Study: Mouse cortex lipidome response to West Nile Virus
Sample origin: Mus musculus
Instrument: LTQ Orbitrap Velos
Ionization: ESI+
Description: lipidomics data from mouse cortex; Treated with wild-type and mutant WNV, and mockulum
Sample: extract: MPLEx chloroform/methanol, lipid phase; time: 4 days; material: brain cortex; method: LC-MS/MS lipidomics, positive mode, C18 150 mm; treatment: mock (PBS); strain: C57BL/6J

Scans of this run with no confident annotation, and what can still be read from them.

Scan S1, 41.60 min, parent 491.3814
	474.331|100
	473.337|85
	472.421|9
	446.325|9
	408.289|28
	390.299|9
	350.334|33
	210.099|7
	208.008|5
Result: Best ion formula, uncertain: C29H51N2O4+. This scan alone may not settle the call. Some main peaks are unassigned, so the spectrum may be mixed.

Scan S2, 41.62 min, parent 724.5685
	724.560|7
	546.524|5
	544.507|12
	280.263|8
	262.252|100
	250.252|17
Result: A weak lead: HexCer 36:3;O2, C42H77NO8, [M+H]+.
Assigned peaks: 546.524 C36H68NO2+; 544.507 C36H66NO2+; 280.263 C18H34NO+; 262.252 C18H32N+; 250.252 C17H32N+

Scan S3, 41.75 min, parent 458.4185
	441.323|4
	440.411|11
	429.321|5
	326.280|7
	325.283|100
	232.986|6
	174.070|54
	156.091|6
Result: Ion formula C27H56NO4+; adduct and structure open. This scan alone may not settle the call. Some main peaks are unassigned, so the spectrum may be mixed.

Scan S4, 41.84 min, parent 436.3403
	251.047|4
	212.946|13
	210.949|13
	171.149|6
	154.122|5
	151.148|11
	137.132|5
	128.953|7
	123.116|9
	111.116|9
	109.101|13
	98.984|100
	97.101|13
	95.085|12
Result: Best ion formula, uncertain: C26H46NO4+. Some main peaks are unassigned, so the spectrum may be mixed.

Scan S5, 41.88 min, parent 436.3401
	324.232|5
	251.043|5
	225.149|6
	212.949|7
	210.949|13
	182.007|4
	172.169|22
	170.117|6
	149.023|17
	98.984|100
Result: Best ion formula, uncertain: C26H46NO4+. This scan alone may not settle the call. Some main peaks are unassigned, so the spectrum may be mixed.

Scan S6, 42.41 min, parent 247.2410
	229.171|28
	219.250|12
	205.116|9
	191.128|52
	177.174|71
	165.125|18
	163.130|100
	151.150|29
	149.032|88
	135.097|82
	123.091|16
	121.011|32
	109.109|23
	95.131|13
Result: Ion formula C18H31+; adduct and structure open. This scan alone may not settle the call. Some main peaks are unassigned, so the spectrum may be mixed.

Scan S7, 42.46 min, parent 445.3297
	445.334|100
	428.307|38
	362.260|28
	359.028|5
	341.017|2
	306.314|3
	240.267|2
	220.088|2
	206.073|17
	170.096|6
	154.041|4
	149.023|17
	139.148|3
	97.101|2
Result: Likely siloxane background ion. This scan alone may not settle the call.

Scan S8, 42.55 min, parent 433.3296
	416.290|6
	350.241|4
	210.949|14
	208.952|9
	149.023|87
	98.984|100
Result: Best ion formula, uncertain: C27H45O4+. Some main peaks are unassigned, so the spectrum may be mixed.

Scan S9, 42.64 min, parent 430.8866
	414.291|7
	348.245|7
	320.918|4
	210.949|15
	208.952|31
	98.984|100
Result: Likely inorganic or metal-containing ion. This scan alone may not settle the call.

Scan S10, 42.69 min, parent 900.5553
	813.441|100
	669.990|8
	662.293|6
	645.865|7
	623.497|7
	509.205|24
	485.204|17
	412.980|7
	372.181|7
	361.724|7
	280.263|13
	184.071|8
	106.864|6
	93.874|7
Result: Best ion formula, uncertain: C47H83NO13P+. This ion alone may not settle the call.

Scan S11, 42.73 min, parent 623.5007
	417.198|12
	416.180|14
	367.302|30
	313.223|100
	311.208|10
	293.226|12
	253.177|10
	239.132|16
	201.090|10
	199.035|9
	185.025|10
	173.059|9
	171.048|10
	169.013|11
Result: Ion formula C41H67O4+; adduct and structure open. This scan alone may not settle the call. Some main peaks are unassigned, so the spectrum may be mixed.

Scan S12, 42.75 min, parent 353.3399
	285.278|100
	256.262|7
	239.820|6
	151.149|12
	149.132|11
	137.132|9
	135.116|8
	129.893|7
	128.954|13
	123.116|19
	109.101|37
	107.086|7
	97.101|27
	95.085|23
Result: Ion C23H45O2+, likely [M+H]+ of C23H44O2; structure open.
Assigned peaks: 285.278 C18H37O2+ (C5H8 lost); 151.149 C11H19+; 149.132 C11H17+; 137.132 C10H17+; 135.116 C10H15+; 123.116 C9H15+; 109.101 C8H13+; 97.101 C7H13+; 95.085 C7H11+

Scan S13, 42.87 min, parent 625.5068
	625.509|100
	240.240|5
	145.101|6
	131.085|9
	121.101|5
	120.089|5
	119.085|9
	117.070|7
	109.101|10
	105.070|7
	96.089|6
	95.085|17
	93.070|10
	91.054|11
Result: Best ion formula, uncertain: C41H67O4+.

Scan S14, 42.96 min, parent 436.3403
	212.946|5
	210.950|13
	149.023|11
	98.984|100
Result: Best ion formula, uncertain: C26H46NO4+. Some main peaks are unassigned, so the spectrum may be mixed.

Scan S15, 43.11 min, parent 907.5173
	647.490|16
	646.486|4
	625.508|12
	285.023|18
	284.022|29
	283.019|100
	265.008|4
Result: A weak lead: PI 38:6, C47H79O13P, [M+Na]+. What was isolated is the M+2 isotope of that ion.

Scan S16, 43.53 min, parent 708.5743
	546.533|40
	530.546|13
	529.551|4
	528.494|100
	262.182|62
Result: Best ion formula, uncertain: C42H78NO7+. This scan alone may not settle the call.

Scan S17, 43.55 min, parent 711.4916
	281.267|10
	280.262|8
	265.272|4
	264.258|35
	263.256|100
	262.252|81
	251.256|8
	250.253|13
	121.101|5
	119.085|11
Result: Small ions: 121.101 C9H13+, 119.085 C9H11+.

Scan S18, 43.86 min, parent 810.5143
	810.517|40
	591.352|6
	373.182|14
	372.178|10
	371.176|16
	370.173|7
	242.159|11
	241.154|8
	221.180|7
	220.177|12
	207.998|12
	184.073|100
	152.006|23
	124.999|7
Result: A weak lead: PS 38:6, C44H74NO10P, [M+H]+. What was isolated is the M+2 isotope of that ion.

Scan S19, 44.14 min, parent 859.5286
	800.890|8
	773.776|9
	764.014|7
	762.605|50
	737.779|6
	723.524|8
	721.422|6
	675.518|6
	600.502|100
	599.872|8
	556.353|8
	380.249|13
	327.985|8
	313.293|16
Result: Best ion formula, uncertain: C45H80O13P+.
Assigned peaks: 675.518 C41H71O7+

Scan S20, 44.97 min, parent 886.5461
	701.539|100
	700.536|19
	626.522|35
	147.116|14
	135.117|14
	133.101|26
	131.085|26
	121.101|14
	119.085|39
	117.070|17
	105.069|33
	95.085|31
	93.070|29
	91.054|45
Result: Small ions: 147.116 C11H15+, 135.117 C10H15+, 133.101 C10H13+, 131.085 C10H11+, 121.101 C9H13+, 119.085 C9H11+, 117.070 C9H9+, 105.069 C8H9+, 95.085 C7H11+, 93.070 C7H9+, 91.054 C7H7+.

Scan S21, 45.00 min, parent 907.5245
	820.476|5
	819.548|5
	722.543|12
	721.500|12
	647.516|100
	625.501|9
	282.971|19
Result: Ion C47H81NaO13P+, likely [M+Na]+ of C47H81O13P; structure open. This scan alone may not settle the call.

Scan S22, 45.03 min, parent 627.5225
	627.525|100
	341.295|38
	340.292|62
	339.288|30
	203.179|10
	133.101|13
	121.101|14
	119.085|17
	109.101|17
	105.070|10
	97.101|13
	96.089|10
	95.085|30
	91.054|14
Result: Small ions: 133.101 C10H13+, 121.101 C9H13+, 119.085 C9H11+, 109.101 C8H13+, 105.070 C8H9+, 97.101 C7H13+, 95.085 C7H11+, 91.054 C7H7+.

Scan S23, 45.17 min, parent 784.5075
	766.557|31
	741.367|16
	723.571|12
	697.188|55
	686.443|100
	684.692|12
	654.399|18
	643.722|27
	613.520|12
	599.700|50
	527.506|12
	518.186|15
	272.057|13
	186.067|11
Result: Ion formula C42H75NO10P+; adduct and structure open. This scan alone may not settle the call.

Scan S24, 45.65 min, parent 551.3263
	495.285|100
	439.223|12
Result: Ion formula C34H48O4P+; adduct and structure open. This scan alone may not settle the call.

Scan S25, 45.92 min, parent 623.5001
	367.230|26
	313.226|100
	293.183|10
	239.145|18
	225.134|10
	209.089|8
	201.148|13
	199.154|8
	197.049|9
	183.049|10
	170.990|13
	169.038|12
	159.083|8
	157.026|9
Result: Ion formula C41H67O4+; adduct and structure open. This scan alone may not settle the call. Some main peaks are unassigned, so the spectrum may be mixed.

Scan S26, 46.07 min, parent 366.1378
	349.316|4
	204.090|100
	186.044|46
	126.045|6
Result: Ion formula C14H24NO10+; adduct and structure open. This scan alone may not settle the call. Some main peaks are unassigned, so the spectrum may be mixed.

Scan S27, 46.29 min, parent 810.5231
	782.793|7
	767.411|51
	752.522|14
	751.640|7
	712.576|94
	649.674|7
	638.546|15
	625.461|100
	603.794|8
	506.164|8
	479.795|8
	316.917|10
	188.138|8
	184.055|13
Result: Ion formula C44H77NO10P+; adduct and structure open. This scan alone may not settle the call.

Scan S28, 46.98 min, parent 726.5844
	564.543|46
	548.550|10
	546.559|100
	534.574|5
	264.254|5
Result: Ion C42H80NO8+, likely [M+H-H2O]+ of C42H81NO9; structure open.
Assigned peaks: 546.559 C37H72NO+

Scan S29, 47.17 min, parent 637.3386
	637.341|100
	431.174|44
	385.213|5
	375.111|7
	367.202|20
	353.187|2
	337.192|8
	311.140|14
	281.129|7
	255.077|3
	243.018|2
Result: Tentative formulas, best first: C34H55O7P2+, score 0.40.
